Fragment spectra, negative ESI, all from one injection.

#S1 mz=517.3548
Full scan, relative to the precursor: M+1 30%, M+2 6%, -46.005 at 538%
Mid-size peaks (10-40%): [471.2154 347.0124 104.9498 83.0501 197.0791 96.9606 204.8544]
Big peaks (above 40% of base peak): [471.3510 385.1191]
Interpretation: Composition C31H49O6-; not identified further. Some main peaks are unassigned, so the spectrum may be mixed. Elutes at 401 s. CE 30.

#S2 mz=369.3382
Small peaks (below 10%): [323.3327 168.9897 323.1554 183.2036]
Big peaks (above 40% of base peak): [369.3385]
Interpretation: Composition C23H45O3-; not identified further. The spectrum may be mixed. Elutes at 411 s. CE 30.

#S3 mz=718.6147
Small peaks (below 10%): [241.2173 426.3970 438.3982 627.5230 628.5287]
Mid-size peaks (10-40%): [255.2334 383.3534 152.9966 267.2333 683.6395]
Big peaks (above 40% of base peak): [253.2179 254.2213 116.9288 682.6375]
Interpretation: Ion C42H85ClNO5-, likely [M+Cl]- of C42H85NO5; structure open. This scan alone may not settle the call. The spectrum may be mixed. Elutes at 422 s. CE 30.
Peaks: 152.9966 = C4H6ClO4- | 241.2173 = C15H29O2- | 253.2179 = C16H29O2- | 255.2334 = C16H31O2- | 267.2333 = C17H31O2- | 383.3534 = C24H47O3- | 426.3970 = C26H52NO3- | 682.6375 = C42H84NO5- loss of HCl

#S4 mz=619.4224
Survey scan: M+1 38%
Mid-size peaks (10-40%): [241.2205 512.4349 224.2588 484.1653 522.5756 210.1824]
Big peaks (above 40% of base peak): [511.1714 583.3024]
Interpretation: Best ion formula, uncertain: C36H59O8-. Elutes at 406 s. CE 30.

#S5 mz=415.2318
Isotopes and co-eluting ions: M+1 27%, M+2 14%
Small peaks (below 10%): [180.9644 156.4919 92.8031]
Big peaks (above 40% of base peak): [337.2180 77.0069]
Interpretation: Best ion formula, uncertain: C25H35O3S-. Elutes at 401 s. CE 30.
Peaks: 77.0069 = C2H5OS- | 337.2180 = C23H29O2- loss of C2H6OS

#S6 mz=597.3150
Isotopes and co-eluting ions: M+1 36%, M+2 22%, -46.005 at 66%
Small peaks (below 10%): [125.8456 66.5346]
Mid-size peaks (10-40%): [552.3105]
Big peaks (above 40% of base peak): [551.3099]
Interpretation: Best ion formula, uncertain: C27H49O14-. This scan alone may not settle the call. Elutes at 388 s. CE 30.
Peaks: 551.3099 = C26H47O12- loss of CH2O2

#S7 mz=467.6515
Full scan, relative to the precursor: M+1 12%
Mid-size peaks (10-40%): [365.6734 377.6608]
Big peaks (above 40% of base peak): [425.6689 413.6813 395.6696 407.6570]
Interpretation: Reads as inorganic or metal-containing ion. Elutes at 386 s. CE 30.

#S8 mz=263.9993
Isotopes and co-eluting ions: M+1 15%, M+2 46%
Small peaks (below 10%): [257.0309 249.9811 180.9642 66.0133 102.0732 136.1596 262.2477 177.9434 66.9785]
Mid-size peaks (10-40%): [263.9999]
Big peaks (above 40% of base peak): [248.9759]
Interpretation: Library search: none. Formula candidates: C7H6NO10-, score 0.12. Elutes at 387 s. CE 30.

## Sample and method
Source: Staphylococcus xylosus
Acquired on: Thermo Orbitrap Exploris 120
Treatment: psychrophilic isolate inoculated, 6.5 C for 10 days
Strain: isolate E63
Method: negative ion mode
Group: psychrophile
Material: sterilized milk culture
This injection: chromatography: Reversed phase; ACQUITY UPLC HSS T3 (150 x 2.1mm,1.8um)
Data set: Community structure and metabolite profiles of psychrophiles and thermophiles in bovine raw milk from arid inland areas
